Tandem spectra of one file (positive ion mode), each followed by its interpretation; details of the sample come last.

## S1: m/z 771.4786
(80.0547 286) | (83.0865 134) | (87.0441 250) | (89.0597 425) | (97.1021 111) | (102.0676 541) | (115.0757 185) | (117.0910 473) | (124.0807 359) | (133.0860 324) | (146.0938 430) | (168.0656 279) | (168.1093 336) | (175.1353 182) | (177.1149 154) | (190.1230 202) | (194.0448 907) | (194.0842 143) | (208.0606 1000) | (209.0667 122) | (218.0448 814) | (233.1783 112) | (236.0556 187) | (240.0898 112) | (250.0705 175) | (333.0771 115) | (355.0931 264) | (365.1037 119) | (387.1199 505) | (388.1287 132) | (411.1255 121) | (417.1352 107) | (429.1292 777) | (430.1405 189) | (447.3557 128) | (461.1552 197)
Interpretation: Fragments with one fitting formula: 115.0757 C6H11O2+, 97.1021 C7H13+, 89.0597 C4H9O2+, 87.0441 C4H7O2+, 83.0865 C6H11+. Observed at 375 s.

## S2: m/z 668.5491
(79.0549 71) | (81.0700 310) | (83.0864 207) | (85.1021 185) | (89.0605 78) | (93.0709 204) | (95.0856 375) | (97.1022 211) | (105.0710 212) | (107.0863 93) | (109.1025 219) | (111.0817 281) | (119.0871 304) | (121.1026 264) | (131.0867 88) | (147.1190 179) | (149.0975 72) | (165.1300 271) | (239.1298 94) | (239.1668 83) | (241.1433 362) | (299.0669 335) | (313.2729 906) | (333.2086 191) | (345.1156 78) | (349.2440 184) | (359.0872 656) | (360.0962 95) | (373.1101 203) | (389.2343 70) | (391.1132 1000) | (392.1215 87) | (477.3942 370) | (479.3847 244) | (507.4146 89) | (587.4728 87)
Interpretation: Best ion formula, uncertain: C39H74NO7+. This scan alone may not settle the call. Observed at 374 s.

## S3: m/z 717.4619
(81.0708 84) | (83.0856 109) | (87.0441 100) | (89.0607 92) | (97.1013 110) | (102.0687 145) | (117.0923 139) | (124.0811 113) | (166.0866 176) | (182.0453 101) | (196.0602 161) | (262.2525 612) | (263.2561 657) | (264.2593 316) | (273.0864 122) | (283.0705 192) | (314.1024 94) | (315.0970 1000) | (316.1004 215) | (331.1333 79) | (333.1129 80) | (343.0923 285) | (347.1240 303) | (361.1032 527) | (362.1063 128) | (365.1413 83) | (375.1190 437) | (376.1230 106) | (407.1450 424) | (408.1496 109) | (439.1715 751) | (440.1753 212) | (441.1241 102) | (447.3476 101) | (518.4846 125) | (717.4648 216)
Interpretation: Best ion formula, uncertain: C34H69O15+. This spectrum alone may not be enough to confirm it. Much of the strong signal is not assigned to this ion. Observed at 379 s.

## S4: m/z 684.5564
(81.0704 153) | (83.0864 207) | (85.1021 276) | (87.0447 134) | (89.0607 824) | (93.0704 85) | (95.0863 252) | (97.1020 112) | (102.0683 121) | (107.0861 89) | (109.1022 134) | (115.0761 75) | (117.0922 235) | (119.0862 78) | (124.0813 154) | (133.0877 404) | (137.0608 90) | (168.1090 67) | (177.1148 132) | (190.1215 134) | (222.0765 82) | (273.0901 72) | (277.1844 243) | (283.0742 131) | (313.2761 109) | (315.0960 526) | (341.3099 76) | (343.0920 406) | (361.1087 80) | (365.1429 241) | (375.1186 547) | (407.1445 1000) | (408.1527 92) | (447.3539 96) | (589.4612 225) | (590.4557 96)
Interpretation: Fragments with one fitting formula: 119.0862 C9H11+, 115.0761 C6H11O2+, 109.1022 C8H13+, 107.0861 C8H11+, 97.1020 C7H13+, 95.0863 C7H11+, 93.0704 C7H9+, 89.0607 C4H9O2+, 87.0447 C4H7O2+, 85.1021 C6H13+, 83.0864 C6H11+, 81.0704 C6H9+. Observed at 375 s.

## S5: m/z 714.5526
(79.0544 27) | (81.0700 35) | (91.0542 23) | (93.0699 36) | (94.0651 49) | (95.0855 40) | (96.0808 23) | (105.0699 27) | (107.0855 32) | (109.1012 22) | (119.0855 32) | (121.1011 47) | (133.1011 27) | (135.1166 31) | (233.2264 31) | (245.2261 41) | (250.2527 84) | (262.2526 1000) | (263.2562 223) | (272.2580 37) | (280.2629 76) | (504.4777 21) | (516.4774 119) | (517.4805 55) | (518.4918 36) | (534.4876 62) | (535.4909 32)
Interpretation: Tentatively the lipid HexCer 34:2;O3 (C40H75NO9, [M+H]+). Estimated probability 0.52. Observed at 380 s.
Assigned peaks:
  94.0651 C6H8N+
  95.0855 C7H11+
  245.2261 C18H29+
  250.2527 C17H32N+
  262.2526 C18H32N+
  280.2629 C18H34NO+
  516.4774 C34H62NO2+
  534.4876 C34H64NO3+

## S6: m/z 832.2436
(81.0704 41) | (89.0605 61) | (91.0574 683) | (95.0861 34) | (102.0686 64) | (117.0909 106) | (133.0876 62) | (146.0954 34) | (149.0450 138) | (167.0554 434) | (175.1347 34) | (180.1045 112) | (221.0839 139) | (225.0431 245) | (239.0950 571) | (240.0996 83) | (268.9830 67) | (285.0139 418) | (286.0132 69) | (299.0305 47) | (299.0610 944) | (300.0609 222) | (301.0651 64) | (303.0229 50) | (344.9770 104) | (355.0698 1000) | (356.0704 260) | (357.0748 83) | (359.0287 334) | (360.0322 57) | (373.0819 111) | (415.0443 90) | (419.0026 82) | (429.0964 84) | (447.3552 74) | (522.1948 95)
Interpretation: Reads as siloxane background ion. Estimated probability 0.95. Observed at 378 s.

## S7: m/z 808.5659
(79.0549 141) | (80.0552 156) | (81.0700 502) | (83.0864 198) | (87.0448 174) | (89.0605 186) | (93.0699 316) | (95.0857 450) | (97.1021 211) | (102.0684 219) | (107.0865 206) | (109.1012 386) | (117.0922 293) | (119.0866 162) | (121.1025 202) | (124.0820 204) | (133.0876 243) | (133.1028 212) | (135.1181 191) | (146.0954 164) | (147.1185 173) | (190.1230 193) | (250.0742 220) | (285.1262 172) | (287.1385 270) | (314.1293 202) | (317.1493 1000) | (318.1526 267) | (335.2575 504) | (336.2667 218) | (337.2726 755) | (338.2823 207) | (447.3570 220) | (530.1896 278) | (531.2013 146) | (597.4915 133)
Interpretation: Fragments with one fitting formula: 109.1012 C8H13+, 107.0865 C8H11+, 97.1021 C7H13+, 95.0857 C7H11+, 93.0699 C7H9+, 89.0605 C4H9O2+, 87.0448 C4H7O2+, 83.0864 C6H11+, 81.0700 C6H9+, 79.0549 C6H7+. Observed at 379 s.

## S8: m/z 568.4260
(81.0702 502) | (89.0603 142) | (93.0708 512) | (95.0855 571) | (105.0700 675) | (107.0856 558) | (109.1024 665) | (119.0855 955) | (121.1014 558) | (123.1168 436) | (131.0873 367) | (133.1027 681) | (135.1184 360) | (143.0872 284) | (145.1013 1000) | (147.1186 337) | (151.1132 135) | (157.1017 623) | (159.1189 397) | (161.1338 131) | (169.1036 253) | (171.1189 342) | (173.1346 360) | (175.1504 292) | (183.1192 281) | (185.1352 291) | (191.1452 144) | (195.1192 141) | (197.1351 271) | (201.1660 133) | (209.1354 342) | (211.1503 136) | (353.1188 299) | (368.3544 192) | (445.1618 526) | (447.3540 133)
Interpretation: Fragments with one fitting formula: 157.1017 C12H13+, 145.1013 C11H13+, 123.1168 C9H15+, 119.0855 C9H11+, 107.0856 C8H11+, 105.0700 C8H9+, 95.0855 C7H11+, 93.0708 C7H9+, 89.0603 C4H9O2+, 81.0702 C6H9+. Observed at 376 s.

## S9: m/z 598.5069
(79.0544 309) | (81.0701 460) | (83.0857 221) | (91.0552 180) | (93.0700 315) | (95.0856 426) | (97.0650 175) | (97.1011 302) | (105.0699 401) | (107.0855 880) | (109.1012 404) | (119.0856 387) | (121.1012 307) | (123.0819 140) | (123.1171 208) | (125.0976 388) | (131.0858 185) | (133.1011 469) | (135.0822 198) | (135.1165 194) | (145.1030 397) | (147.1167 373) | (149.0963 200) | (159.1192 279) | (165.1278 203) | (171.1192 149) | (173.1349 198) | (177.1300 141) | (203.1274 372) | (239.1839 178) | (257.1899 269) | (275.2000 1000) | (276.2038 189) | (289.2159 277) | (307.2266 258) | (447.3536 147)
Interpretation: Best ion formula, uncertain: C35H68NO6+. This ion alone may not settle the call. Estimated probability 0.58. Observed at 376 s.
Assigned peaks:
  79.0544 C6H7+
  81.0701 C6H9+
  83.0857 C6H11+
  91.0552 C7H7+
  93.0700 C7H9+
  95.0856 C7H11+
  97.0650 C6H9O+
  97.1011 C7H13+
  105.0699 C8H9+
  107.0855 C8H11+
  109.1012 C8H13+
  119.0856 C9H11+
  123.1171 C9H15+
  131.0858 C10H11+
  135.1165 C10H15+
  147.1167 C11H15+
  149.0963 C10H13O+
  165.1278 C11H17O+
  203.1274 C10H19O4+
  257.1899 C18H25O+
  275.2000 C18H27O2+
  289.2159 C19H29O2+
  307.2266 C19H31O3+

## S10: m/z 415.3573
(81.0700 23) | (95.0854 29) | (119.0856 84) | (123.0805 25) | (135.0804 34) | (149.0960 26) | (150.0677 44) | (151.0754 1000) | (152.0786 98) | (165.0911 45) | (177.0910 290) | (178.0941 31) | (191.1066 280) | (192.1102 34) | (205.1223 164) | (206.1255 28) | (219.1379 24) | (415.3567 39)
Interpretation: Best ion formula, uncertain: C28H47O2+. Estimated probability 0.87. Observed at 380 s.
Assigned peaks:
  119.0856 C9H11+
  151.0754 C9H11O2+
  165.0911 C10H13O2+
  177.0910 C11H13O2+
  191.1066 C12H15O2+
  205.1223 C13H17O2+
  415.3567 precursor
Structure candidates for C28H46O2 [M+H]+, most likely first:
  CC(C)=CCCC(C)CCCC(C)CCCC1(C)CCc2cc(O)c(C)c(C)c2O1 (0.28)
  CC(C)=CCCC(C)CCCC(C)CCCC1(C)CCc2c(C)c(O)cc(C)c2O1 (0.13)
  something else (0.59)

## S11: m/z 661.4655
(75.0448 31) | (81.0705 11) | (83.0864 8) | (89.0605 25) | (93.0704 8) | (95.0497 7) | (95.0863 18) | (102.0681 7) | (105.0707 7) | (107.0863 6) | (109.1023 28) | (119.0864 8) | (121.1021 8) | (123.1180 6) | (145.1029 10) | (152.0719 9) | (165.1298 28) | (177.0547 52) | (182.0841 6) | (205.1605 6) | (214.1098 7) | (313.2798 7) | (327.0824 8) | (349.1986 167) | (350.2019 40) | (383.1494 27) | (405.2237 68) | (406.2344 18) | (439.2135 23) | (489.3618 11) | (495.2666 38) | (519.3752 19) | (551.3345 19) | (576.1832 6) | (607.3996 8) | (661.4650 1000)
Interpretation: Best ion formula, uncertain: C37H66NaO8+. This scan alone may not settle the call. Estimated probability 0.84. Observed at 375 s.
Assigned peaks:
  75.0448 C3H7O2+
  81.0705 C6H9+
  83.0864 C6H11+
  93.0704 C7H9+
  95.0497 C6H7O+
  95.0863 C7H11+
  105.0707 C8H9+
  119.0864 C9H11+
  177.0547 C10H9O3+
  349.1986 C18H30NaO5+
  405.2237 C21H34NaO6+
  406.2344 C21H35NaO6+•
  661.4650 precursor

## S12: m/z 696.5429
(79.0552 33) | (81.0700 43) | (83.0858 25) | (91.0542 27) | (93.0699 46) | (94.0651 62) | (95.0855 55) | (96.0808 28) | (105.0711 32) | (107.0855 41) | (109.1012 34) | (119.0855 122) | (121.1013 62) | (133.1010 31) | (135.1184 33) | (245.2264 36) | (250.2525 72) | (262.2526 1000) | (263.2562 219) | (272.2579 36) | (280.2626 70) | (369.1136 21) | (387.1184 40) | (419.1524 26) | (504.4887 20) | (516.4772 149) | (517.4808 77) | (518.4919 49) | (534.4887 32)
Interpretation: Tentatively the lipid HexCer 34:3;O2 (C40H73NO8, [M+H]+). Estimated probability 0.54. Observed at 380 s.
Assigned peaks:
  81.0700 C6H9+
  93.0699 C7H9+
  94.0651 C6H8N+
  95.0855 C7H11+
  107.0855 C8H11+
  119.0855 C9H11+
  250.2525 C17H32N+
  262.2526 C18H32N+
  280.2626 C18H34NO+
  516.4772 C34H62NO2+
  517.4808 C31H65O5+
  518.4919 C34H64NO2+

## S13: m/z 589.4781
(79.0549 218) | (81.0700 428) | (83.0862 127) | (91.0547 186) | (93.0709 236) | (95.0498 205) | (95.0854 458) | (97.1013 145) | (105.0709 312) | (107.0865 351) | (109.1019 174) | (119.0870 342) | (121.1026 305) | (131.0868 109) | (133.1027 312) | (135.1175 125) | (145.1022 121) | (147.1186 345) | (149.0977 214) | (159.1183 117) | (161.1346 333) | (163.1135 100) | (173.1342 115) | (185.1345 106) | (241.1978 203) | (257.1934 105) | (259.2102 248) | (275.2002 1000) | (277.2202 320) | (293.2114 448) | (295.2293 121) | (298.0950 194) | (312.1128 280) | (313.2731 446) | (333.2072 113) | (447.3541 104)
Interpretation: Fragments with one fitting formula: 145.1022 C11H13+, 135.1175 C10H15+, 109.1019 C8H13+, 107.0865 C8H11+, 105.0709 C8H9+, 97.1013 C7H13+, 95.0854 C7H11+, 95.0498 C6H7O+, 93.0709 C7H9+, 91.0547 C7H7+, 83.0862 C6H11+, 81.0700 C6H9+, 79.0549 C6H7+. Observed at 374 s.

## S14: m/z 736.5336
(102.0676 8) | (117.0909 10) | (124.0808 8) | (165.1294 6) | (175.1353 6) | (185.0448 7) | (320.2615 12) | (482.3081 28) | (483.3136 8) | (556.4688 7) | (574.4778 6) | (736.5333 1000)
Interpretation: Best ion formula, uncertain: C40H75NNaO9+. Estimated probability 0.63. Observed at 379 s.
Assigned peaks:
  117.0909 C6H13O2+
  175.1353 C12H17N+•
  185.0448 C8H9O5+
  556.4688 C34H63NNaO3+
  574.4778 C34H65NNaO4+
  736.5333 precursor

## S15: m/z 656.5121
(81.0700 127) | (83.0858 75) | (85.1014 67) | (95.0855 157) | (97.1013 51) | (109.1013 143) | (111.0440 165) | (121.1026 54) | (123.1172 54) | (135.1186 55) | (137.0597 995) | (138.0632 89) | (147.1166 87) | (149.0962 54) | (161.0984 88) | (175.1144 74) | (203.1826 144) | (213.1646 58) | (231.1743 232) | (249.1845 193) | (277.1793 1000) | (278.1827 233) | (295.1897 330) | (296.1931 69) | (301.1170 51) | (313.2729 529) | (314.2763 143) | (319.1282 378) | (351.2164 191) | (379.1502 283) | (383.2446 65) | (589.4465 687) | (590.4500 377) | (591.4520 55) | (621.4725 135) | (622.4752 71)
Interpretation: Best ion formula, uncertain: C37H70NO8+. Estimated probability 0.81. Observed at 377 s.
Assigned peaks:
  81.0700 C6H9+
  83.0858 C6H11+
  85.1014 C6H13+
  95.0855 C7H11+
  97.1013 C7H13+
  109.1013 C8H13+
  111.0440 C6H7O2+
  123.1172 C9H15+
  137.0597 C8H9O2+
  147.1166 C11H15+
  149.0962 C10H13O+
  213.1646 C16H21+
  231.1743 C16H23O+
  249.1845 C16H25O2+
  277.1793 C17H25O3+
  295.1897 C17H27O4+
  313.2729 C19H37O3+
  319.1282 C13H21NO8+•
  351.2164 C20H31O5+
  383.2446 C21H35O6+
  589.4465 C36H61O6+ (loss of CH9NO2)
  621.4725 C37H65O7+ (loss of H2O + NH3)

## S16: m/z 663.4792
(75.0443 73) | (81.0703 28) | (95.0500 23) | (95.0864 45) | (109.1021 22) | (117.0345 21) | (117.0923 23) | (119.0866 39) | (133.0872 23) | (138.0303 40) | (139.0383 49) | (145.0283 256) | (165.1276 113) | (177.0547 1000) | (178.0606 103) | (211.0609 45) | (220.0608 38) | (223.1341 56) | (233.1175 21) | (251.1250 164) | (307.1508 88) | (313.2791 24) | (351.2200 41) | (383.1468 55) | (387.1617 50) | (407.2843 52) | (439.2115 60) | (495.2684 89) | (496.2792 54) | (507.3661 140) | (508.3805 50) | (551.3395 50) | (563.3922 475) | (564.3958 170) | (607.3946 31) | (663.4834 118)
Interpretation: C39H67O8+; most likely C39H66O8 as [M+H]+. No structure assigned. This scan alone may not settle the call. Estimated probability 0.84. Observed at 381 s.
Assigned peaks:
  75.0443 C3H7O2+
  95.0864 C7H11+
  139.0383 C7H7O3+
  145.0283 C9H5O2+
  165.1276 C11H17O+
  177.0547 C10H9O3+
  211.0609 C10H11O5+
  223.1341 C13H19O3+
  507.3661 C30H51O6+
  563.3922 C33H55O7+
  663.4834 precursor
Structure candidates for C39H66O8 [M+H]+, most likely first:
  COc1cc(C=CC(=O)OCCCCCCCCCCCCCCCCCCCCCCCCCC(=O)OCC(O)CO)ccc1O (0.37)
  something else (0.63)

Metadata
Organism or sample type: Zea mays with Bacillus subtilis
MS platform: Q-Exactive
Study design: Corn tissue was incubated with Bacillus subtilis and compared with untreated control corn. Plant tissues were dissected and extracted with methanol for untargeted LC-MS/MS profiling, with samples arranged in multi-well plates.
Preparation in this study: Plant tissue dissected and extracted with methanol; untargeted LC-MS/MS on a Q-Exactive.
Run details: extract: methanol; material: corn plant tissue; treatment: Bacillus subtilis inoculation
Data set: Corn-Bacillus Interaction V
Keywords: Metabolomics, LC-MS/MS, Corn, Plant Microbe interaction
